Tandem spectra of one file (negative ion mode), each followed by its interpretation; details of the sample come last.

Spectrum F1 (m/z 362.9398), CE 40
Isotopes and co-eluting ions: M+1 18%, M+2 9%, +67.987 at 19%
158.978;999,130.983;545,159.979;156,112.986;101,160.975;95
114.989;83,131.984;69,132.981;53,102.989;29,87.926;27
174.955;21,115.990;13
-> Likely inorganic or metal-containing ion. Retention 0.8 min.

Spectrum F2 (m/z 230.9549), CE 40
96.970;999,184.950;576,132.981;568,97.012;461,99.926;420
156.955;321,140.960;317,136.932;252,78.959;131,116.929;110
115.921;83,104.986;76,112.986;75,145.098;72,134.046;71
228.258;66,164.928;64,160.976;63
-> Likely inorganic or metal-containing ion. Retention 0.8 min.

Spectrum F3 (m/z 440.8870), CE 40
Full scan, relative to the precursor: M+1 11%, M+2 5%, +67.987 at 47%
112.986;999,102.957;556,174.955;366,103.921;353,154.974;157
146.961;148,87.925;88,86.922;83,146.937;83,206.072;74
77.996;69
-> Likely inorganic or metal-containing ion. Retention 0.8 min.

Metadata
Species: Caenorhabditis elegans
Method: negative mode
Fraction: 4-4.5 min
Treatment: heat shock
Run details: fractionation: fraction 4-4.5 min
Title: Heatshock response of C. elegans using IROA (II)
Accession: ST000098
